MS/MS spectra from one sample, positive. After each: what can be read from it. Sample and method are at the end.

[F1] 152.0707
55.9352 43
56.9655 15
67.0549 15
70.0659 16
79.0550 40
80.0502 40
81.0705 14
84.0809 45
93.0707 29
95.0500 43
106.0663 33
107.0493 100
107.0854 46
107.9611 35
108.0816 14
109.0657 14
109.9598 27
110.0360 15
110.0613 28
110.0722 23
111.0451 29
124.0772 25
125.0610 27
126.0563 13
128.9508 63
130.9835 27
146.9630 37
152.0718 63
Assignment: Composition C8H10NO2+; not identified further. Observed at 1.4 min.

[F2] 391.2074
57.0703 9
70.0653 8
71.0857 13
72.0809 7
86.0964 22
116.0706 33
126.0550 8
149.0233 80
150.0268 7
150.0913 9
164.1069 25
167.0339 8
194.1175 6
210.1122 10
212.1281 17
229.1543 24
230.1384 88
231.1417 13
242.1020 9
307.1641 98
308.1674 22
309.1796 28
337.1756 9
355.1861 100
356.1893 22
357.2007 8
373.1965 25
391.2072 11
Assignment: C17H31N2O8+; most likely C17H30N2O8 as [M+H]+. No structure assigned. This scan alone may not settle the call. (p = 0.85). Observed at 1.4 min.
Peak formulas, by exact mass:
57.0703: C4H9+
70.0653: C4H8N+
71.0857: C5H11+
72.0809: C4H10N+
86.0964: C5H12N+
116.0706: C5H10NO2+
126.0550: C6H8NO2+
149.0233: C8H5O3+
150.0913: C9H12NO+
164.1069: C10H14NO+
167.0339: C8H7O4+
194.1175: C11H16NO2+
210.1122: C11H16NO3+
212.1281: C11H18NO3+
229.1543: C11H21N2O3+
230.1384: C11H20NO4+
242.1020: C11H16NO5+
307.1641: C16H23N2O4+ loss of CH8O4
309.1796: C16H25N2O4+ loss of CH6O4
337.1756: C17H25N2O5+ loss of 3 H2O
355.1861: C17H27N2O6+ loss of 2 H2O
373.1965: C17H29N2O7+ loss of H2O
391.2072: C17H31N2O8+ (precursor)

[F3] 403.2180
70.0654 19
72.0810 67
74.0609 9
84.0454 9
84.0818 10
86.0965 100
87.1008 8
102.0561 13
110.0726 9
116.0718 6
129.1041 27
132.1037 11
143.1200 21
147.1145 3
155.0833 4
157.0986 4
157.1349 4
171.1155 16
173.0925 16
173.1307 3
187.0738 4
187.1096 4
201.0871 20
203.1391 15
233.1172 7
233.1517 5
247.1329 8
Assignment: Best ion formula, uncertain: C17H31N4O7+. (p = 0.53). Observed at 1.4 min.
Peak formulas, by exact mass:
70.0654: C4H8N+
72.0810: C4H10N+
74.0609: C3H8NO+
84.0454: C4H6NO+
84.0818: C5H10N+
86.0965: C5H12N+
102.0561: C4H8NO2+
116.0718: C5H10NO2+
173.0925: C7H13N2O3+
201.0871: C8H13N2O4+
203.1391: C9H19N2O3+
233.1172: C14H17O3+
247.1329: C15H19O3+

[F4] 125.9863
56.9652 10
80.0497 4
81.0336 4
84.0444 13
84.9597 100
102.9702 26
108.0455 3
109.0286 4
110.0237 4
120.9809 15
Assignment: Likely calcium adduct ion: CaC3H4NO2+. (p = 0.65). Observed at 1.2 min.

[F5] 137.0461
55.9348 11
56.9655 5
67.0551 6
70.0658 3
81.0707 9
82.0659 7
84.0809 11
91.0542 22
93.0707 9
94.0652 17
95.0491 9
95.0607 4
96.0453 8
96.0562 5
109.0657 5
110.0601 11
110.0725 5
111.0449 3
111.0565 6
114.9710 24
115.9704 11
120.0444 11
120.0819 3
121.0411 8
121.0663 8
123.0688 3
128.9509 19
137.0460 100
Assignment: Best ion formula, uncertain: C5H5N4O+. This scan alone may not settle the call. Observed at 1.2 min.

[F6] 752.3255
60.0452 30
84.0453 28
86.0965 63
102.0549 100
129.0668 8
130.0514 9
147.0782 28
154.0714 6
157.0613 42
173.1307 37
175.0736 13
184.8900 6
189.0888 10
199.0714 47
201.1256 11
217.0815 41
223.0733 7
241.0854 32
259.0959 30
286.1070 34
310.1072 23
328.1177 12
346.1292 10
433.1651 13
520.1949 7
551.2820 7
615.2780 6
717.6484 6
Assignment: Best ion formula, uncertain: C29H50N7O16+. (p = 0.62). Observed at 1.3 min.
Peak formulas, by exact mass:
60.0452: C2H6NO+
84.0453: C4H6NO+
86.0965: C5H12N+
102.0549: C4H8NO2+
129.0668: C5H9N2O2+
147.0782: C8H9N3+•
157.0613: C6H9N2O3+
175.0736: C7H7N6+
189.0888: C8H9N6+
201.1256: C12H15N3+•
217.0815: C8H13N2O5+
223.0733: C11H7N6+
241.0854: C15H13O3+
259.0959: C15H15O4+

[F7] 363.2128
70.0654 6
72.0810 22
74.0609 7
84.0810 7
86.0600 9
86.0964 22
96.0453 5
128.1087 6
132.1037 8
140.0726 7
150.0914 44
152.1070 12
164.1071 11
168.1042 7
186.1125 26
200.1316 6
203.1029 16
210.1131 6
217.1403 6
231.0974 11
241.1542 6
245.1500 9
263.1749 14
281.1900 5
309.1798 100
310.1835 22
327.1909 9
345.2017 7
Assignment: C16H31N2O7+; most likely C16H30N2O7 as [M+H]+. No structure assigned. (p = 0.85). Observed at 1.3 min.
Peak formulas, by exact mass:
70.0654: C4H8N+
72.0810: C4H10N+
74.0609: C3H8NO+
84.0810: C5H10N+
86.0600: C4H8NO+
86.0964: C5H12N+
96.0453: C5H6NO+
150.0914: C9H12NO+
152.1070: C9H14NO+
164.1071: C10H14NO+
186.1125: C9H16NO3+
203.1029: C8H15N2O4+
231.0974: C9H15N2O5+
241.1542: C12H21N2O3+
245.1500: C11H21N2O4+
263.1749: C15H23N2O2+
309.1798: C16H25N2O4+ loss of 3 H2O
327.1909: C16H27N2O5+ loss of 2 H2O
345.2017: C16H29N2O6+ loss of H2O

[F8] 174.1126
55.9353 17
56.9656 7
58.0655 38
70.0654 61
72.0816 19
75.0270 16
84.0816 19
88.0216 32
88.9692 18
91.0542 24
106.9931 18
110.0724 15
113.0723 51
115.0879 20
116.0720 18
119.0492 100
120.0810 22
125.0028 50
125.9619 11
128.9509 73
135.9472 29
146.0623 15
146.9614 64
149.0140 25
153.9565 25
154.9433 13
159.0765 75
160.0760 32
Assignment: Composition C8H16NO3+; not identified further. This scan alone may not settle the call. Some main peaks are unassigned, so the spectrum may be mixed. Observed at 1.4 min.

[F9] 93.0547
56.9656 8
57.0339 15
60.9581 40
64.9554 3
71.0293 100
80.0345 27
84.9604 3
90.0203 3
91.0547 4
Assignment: Composition C3H9O3+; not identified further. Some main peaks are unassigned, so the spectrum may be mixed. Observed at 1.3 min.

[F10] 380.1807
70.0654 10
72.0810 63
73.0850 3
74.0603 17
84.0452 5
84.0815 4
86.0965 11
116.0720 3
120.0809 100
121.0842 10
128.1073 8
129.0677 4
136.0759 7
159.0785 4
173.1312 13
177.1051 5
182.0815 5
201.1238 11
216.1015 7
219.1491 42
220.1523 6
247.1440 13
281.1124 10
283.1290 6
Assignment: [M+H]+ of C18H25N3O6; probably Val-Phe-Asp, CC(C)C(N)C(=O)NC(Cc1ccccc1)C(=O)NC(CC(=O)O)C(=O)O or a near isomer. (p = 0.71). Observed at 1.4 min.
Peak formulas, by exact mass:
70.0654: C4H8N+
72.0810: C4H10N+
74.0603: C3H8NO+
84.0452: C4H6NO+
86.0965: C5H12N+
120.0809: C8H10N+
128.1073: C7H14NO+
136.0759: C8H10NO+
182.0815: C9H12NO3+
201.1238: C9H17N2O3+
216.1015: C13H14NO2+
219.1491: C13H19N2O+
247.1440: C14H19N2O2+
281.1124: C13H17N2O5+ loss of C5H9NO
283.1290: C13H19N2O5+ loss of C5H7NO
Ranked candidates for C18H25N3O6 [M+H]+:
Val-Phe-Asp, CC(C)C(N)C(=O)NC(Cc1ccccc1)C(=O)NC(CC(=O)O)C(=O)O (0.71)
something else (0.29)

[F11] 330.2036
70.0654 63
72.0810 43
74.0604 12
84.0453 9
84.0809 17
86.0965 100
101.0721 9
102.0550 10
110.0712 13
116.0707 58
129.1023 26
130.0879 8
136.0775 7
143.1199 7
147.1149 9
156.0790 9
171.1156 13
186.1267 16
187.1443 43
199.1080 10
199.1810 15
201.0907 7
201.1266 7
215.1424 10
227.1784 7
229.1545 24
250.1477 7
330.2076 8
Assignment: C15H28N3O5+; most likely C15H27N3O5 as [M+H]+. No structure assigned. (p = 0.95). Observed at 1.4 min.
Peak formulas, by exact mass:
70.0654: C4H8N+
72.0810: C4H10N+
74.0604: C3H8NO+
84.0453: C4H6NO+
84.0809: C5H10N+
86.0965: C5H12N+
101.0721: C4H9N2O+
102.0550: C4H8NO2+
110.0712: C5H8N3+
116.0707: C5H10NO2+
129.1023: C6H13N2O+
186.1267: C13H16N+
187.1443: C9H19N2O2+
199.1080: C9H15N2O3+
199.1810: C11H23N2O+
201.0907: C13H13O2+
201.1266: C14H17O+
215.1424: C13H17N3+•
229.1545: C11H21N2O3+
Ranked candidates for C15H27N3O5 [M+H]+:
Thr-Ile-Pro, CCC(C)C(NC(=O)C(N)C(C)O)C(=O)N1CCCC1C(=O)O (0.18)
Thr-Pro-Ile, CCC(C)C(NC(=O)C1CCCN1C(=O)C(N)C(C)O)C(=O)O (0.04)
something else (0.78)

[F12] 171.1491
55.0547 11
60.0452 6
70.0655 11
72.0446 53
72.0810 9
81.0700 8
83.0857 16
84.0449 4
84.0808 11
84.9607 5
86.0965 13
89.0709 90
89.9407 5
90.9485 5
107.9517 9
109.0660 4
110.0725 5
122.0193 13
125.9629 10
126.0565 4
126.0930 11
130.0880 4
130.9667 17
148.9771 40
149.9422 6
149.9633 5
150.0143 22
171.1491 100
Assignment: Tentatively 3-Cyclohexyl-1,1-dimethylurea, CN(C)C(=O)NC1CCCCC1 (C9H18N2O, [M+H]+). (p = 0.60). Observed at 1.4 min.
Peak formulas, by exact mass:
55.0547: C4H7+
60.0452: C2H6NO+
70.0655: C4H8N+
72.0446: C3H6NO+ loss of C6H13N
72.0810: C4H10N+ loss of C5H9NO
81.0700: C6H9+ loss of C3H10N2O
83.0857: C6H11+ loss of C3H8N2O
84.0449: C4H6NO+ loss of C5H13N
84.0808: C5H10N+ loss of C4H9NO
86.0965: C5H12N+ loss of C4H7NO
89.0709: C3H9N2O+ loss of C6H10
171.1491: C9H19N2O+ (precursor)
Ranked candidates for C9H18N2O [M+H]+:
3-Cyclohexyl-1,1-dimethylurea, CN(C)C(=O)NC1CCCCC1 (0.60)
something else (0.40)

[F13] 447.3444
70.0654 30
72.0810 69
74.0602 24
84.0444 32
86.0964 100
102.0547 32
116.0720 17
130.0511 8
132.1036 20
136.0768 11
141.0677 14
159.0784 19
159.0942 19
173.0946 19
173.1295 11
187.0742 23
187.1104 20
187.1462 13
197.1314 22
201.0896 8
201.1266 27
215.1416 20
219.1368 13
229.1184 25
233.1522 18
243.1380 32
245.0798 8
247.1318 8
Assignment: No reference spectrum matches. Formula: undetermined. Small ions: 136.0768 C8H10NO+, 102.0547 C4H8NO2+, 86.0964 C5H12N+, 84.0444 C4H6NO+, 74.0602 C3H8NO+, 72.0810 C4H10N+, 70.0654 C4H8N+. Possible markers: 86.0964 (leucine or isoleucine immonium), 84.0444 (glutamate or glutamine fragment), 70.0654 (proline immonium). Observed at 1.4 min.

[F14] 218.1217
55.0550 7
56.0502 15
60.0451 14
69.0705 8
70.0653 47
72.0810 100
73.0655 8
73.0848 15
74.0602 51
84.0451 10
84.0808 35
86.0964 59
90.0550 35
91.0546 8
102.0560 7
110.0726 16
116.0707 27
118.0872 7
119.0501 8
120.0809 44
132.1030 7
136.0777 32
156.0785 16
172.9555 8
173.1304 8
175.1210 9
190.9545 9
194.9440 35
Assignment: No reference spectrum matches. Ranked ion formulas (unconfirmed): C10H20NO2S+ (score 0.47, explains 75%). Small ions: 132.1030 C6H14NO2+, 118.0872 C5H12NO2+, 116.0707 C5H10NO2+, 102.0560 C4H8NO2+, 90.0550 C3H8NO2+, 86.0964 C5H12N+, 84.0808 C5H10N+, 84.0451 C4H6NO+, 74.0602 C3H8NO+, 73.0655 C4H9O+, 72.0810 C4H10N+, 70.0653 C4H8N+, 69.0705 C5H9+, 60.0451 C2H6NO+, 56.0502 C3H6N+, 55.0550 C4H7+. Possible markers: 86.0964 (leucine or isoleucine immonium), 84.0808 (lysine or pipecolate immonium), 70.0653 (proline immonium). Observed at 1.5 min.

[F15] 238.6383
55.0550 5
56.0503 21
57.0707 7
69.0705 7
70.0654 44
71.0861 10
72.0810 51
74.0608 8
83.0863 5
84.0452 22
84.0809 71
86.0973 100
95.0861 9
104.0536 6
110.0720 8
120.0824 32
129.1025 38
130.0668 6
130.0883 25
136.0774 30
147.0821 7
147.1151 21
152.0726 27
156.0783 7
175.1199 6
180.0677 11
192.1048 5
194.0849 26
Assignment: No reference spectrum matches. Formula: undetermined. Observed at 1.3 min.

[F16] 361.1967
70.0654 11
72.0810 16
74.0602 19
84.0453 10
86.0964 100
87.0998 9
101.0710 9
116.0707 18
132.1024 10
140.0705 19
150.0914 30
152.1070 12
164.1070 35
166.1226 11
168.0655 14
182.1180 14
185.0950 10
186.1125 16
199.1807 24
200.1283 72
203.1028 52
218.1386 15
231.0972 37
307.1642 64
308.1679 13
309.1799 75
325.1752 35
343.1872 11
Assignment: C16H29N2O7+; most likely C16H28N2O7 as [M+H]+. No structure assigned. (p = 0.82). Observed at 1.3 min.
Peak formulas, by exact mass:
70.0654: C4H8N+
72.0810: C4H10N+
74.0602: C3H8NO+
84.0453: C4H6NO+
86.0964: C5H12N+
101.0710: C4H9N2O+
116.0707: C5H10NO2+
132.1024: C6H14NO2+
140.0705: C7H10NO2+
150.0914: C9H12NO+
152.1070: C9H14NO+
164.1070: C10H14NO+
166.1226: C10H16NO+
168.0655: C8H10NO3+
182.1180: C10H16NO2+
185.0950: C13H13O+
186.1125: C9H16NO3+
199.1807: C11H23N2O+
200.1283: C10H18NO3+
203.1028: C8H15N2O4+
218.1386: C10H20NO4+
231.0972: C9H15N2O5+
307.1642: C16H23N2O4+ loss of 3 H2O
325.1752: C16H25N2O5+ loss of 2 H2O
343.1872: C16H27N2O6+ loss of H2O

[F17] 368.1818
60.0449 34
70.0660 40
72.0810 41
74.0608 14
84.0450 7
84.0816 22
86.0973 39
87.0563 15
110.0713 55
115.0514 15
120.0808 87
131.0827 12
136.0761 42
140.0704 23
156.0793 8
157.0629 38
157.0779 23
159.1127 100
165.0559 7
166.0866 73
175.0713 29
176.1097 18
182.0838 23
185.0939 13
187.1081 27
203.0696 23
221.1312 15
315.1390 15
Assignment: Tentatively Ser-Val-Tyr, CC(C)C(NC(=O)C(N)CO)C(=O)NC(Cc1ccc(O)cc1)C(=O)O or a related isomer (C17H25N3O6, [M+H]+). (p = 0.52). Observed at 1.3 min.
Peak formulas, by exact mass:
60.0449: C2H6NO+
70.0660: C4H8N+
72.0810: C4H10N+
74.0608: C3H8NO+
84.0450: C4H6NO+
84.0816: C5H10N+
86.0973: C5H12N+
87.0563: C3H7N2O+
110.0713: C5H8N3+
115.0514: C4H7N2O2+
120.0808: C8H10N+
131.0827: C5H11N2O2+
136.0761: C8H10NO+
140.0704: C7H10NO2+
157.0629: C9H7N3+•
159.1127: C7H15N2O2+
165.0559: C9H9O3+
166.0866: C9H12NO2+
175.0713: C6H11N2O4+
182.0838: C12H10N2+•
185.0939: C11H11N3+•
187.1081: C8H15N2O3+
203.0696: C12H11O3+
Ranked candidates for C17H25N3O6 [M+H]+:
Ser-Val-Tyr, CC(C)C(NC(=O)C(N)CO)C(=O)NC(Cc1ccc(O)cc1)C(=O)O (0.28)
Val-Ser-Tyr, CC(C)C(N)C(=O)NC(CO)C(=O)NC(Cc1ccc(O)cc1)C(=O)O (0.05)
something else (0.67)

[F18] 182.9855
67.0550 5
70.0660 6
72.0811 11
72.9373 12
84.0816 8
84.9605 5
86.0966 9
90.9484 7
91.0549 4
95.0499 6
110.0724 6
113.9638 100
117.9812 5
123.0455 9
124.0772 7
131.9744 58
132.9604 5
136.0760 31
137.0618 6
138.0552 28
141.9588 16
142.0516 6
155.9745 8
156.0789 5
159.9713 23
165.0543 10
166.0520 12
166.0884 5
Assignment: Likely iron adduct ion: FeC5H7N2O2+. (p = 0.95). Observed at 1.4 min.

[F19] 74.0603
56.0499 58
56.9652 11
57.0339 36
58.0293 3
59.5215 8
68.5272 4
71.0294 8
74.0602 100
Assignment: Composition C3H8NO+; not identified further. May be an in-source fragment. (p = 1.00). Observed at 1.4 min.
Peak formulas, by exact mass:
56.0499: C3H6N+ loss of H2O
57.0339: C3H5O+ loss of NH3
58.0293: C2H4NO+ loss of CH4
74.0602: C3H8NO+ (precursor)

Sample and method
Species: Mus musculus
MS platform: Q-Exactive
Preparation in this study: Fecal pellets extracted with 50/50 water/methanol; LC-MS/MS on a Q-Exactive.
Cage: 2
Time: collection 15
Extract: 50/50 water/methanol
Genotype: LDLR knockout
Material: feces
Treatment: intermittent hypoxia (IHH)
Latitude and longitude as deposited: 32.84 N, 117.26 W
Dose: 8 weeks
Medium: high-fat diet
Setting: In chamber
Dataset: Mouse Fecal Metabolites
